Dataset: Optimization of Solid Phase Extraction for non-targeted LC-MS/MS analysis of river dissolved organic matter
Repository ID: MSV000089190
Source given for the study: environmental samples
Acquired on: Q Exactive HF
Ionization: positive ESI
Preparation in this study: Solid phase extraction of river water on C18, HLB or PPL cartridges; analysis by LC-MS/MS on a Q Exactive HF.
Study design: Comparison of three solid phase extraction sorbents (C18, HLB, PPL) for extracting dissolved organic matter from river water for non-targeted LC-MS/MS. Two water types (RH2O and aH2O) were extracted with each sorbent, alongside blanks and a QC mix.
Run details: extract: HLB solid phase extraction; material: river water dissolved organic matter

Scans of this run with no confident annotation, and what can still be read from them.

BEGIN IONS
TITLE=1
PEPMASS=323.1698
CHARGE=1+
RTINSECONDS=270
59.050 100 C3H7O+
73.029 11 C3H5O2+
103.076 11 C5H11O2+
117.055 10 C5H9O3+
131.070 27 C6H11O3+
157.102 8 C12H13+
161.096 11 C11H13O+
171.117 8 C13H15+
175.075 7 C11H11O2+
187.113 7 C13H15O+
213.127 9
217.122 11
231.137 13
259.133 13
END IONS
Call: C14H27O8+; most likely C14H26O8 as [M+H]+. No structure assigned.

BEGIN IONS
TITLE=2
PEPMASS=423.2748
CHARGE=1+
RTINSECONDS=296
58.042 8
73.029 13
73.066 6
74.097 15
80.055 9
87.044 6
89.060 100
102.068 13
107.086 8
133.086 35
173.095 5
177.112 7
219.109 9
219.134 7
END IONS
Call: By mass alone: 133.086 C6H13O3+, 107.086 C8H11+, 89.060 C4H9O2+, 87.044 C4H7O2+, 74.097 C4H12N+, 73.029 C3H5O2+. No confident formula. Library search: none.

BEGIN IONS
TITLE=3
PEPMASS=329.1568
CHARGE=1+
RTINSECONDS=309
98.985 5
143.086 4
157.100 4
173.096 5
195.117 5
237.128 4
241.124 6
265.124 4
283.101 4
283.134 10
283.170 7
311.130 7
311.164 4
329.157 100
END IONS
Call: Ion formula probably C14H26NaO7+. The call may need more than this one scan.

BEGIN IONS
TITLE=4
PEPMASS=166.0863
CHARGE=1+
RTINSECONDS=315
96.045 7 C5H6NO+ (loss of C4H6O)
107.073 3
110.060 4 C6H8NO+ (loss of C3H4O)
115.964 7
116.971 3
118.086 6
120.080 3
122.096 3
124.076 3
138.080 3
142.967 9
151.063 81 C8H9NO2+•
166.086 100 C9H12NO2+ (precursor)
END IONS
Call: Likely 4-(Dimethylamino)benzoic acid, CN(C)c1ccc(C(=O)O)cc1 (C9H11NO2, [M+H]+). Class: Benzene and substituted derivatives.
Possible structures for C9H11NO2 [M+H]+ (probability): 4-(Dimethylamino)benzoic acid, CN(C)c1ccc(C(=O)O)cc1, p=0.72; 3-(dimethylamino)benzoic acid, CN(C)c1cccc(C(=O)O)c1, p=0.11; none of these, p=0.17

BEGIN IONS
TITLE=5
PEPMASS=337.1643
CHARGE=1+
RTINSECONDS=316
59.050 100 C3H7O+
69.071 6 C5H9+
103.076 16 C5H11O2+
107.086 6 C8H11+
117.070 12 C9H9+
123.080 6 C8H11O+
131.070 33 C6H11O3+
145.065 17 C10H9O+
151.075 6 C9H11O2+
173.060 46 C11H9O2+
191.107 6 C12H15O2+
203.107 8 C13H15O2+
218.276 13
231.139 7 C15H19O2+
END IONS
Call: C18H25O6+; most likely C18H24O6 as [M+H]+. No structure assigned.

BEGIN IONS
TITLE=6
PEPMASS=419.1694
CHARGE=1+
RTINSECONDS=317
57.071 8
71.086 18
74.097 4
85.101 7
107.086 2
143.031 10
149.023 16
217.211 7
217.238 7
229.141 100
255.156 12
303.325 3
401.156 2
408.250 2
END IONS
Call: By mass alone: 149.023 C8H5O3+, 85.101 C6H13+. No confident formula. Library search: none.

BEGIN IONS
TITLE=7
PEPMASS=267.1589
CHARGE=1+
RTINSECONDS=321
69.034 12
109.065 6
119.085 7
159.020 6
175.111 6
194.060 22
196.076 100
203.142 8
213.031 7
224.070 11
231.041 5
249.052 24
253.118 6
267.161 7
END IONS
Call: C15H23O4+; most likely C15H22O4 as [M+H]+. No structure assigned. Much of the strong signal is not assigned to this ion.

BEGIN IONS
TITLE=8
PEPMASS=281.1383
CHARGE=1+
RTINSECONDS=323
73.047 35
81.070 33 C6H9+
91.058 31
107.086 33 C8H11+
121.101 29 C9H13+
133.101 31 C10H13+
135.080 39 C9H11O+
145.101 36 C11H13+
175.111 40 C12H15O+
189.127 46 C13H17O+ (loss of C2H4O4)
217.123 60 C14H17O2+ (loss of CH2O2 + H2O)
219.071 67
235.132 41
266.998 100
END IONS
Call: Composition C15H21O5+; not identified further.

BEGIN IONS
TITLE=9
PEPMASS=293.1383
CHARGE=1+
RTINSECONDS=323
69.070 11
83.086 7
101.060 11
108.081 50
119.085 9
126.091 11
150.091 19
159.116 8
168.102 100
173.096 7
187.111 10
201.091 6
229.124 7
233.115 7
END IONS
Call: Ion formula probably C16H21O5+. Much of the strong signal is not assigned to this ion.

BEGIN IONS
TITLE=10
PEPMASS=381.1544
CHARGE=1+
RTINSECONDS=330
57.034 5 C3H5O+
59.050 100 C3H7O+
73.029 5 C3H5O2+
74.097 5
103.076 6 C5H11O2+
117.055 15 C5H9O3+
117.070 5 C9H9+
117.091 8 C6H13O2+
131.070 21 C6H11O3+
145.064 7 C10H9O+
173.060 17 C11H9O2+
209.129 6
227.139 7
317.175 5
END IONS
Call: C19H25O8+; most likely C19H24O8 as [M+H]+. No structure assigned.

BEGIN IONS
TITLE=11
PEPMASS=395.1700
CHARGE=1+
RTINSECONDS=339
59.050 100 C3H7O+
71.010 4
74.097 10
83.050 5 C5H7O+
103.075 18 C5H11O2+
107.085 8 C8H11+
121.101 6 C9H13+
131.071 42 C6H11O3+
157.101 6 C12H13+
201.127 6 C14H17O+
243.137 5
289.143 8 C17H21O4+
303.158 6
324.894 5
END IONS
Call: C20H27O8+; most likely C20H26O8 as [M+H]+. No structure assigned.

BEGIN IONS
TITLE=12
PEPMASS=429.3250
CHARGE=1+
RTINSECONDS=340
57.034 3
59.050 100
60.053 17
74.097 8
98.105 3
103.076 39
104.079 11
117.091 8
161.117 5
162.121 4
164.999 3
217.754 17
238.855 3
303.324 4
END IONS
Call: C20H46NO8+; most likely C20H42O8 as [M+NH4]+. No structure assigned. What was isolated is the M+1 isotope of that ion.

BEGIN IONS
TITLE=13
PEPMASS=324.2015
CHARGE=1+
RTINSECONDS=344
50.970 5
59.050 6 C3H7O+
69.070 100 C5H9+
74.097 16
87.081 6 C5H11O+
115.075 58 C6H11O2+
117.055 7 C5H9O3+
133.086 8 C6H13O3+
155.107 10 C9H15O2+
173.117 15 C9H17O3+
194.104 5
260.138 6
END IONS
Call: Ion formula probably C14H30NO7+.

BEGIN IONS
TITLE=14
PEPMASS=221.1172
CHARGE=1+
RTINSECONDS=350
56.050 100
73.047 46
91.058 54
92.050 22
119.085 18 C9H11+
133.101 27 C10H13+ (loss of C3H4O3)
147.080 15 C10H11O+ (loss of C3H6O2)
147.116 18 C11H15+ (loss of C2H2O3)
161.096 46 C11H13O+ (loss of C2H4O2)
161.132 21
165.054 29 C9H9O3+ (loss of C4H8)
175.111 23 C12H15O+ (loss of CH2O2)
203.106 25 C13H15O2+ (loss of H2O)
221.117 23 C13H17O3+ (precursor)
END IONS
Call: Composition C13H17O3+; not identified further.

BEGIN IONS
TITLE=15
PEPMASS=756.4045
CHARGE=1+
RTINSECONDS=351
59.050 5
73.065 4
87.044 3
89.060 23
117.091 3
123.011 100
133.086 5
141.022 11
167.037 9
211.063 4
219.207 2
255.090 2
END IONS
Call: By mass alone: 133.086 C6H13O3+, 89.060 C4H9O2+. No confident formula. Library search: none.
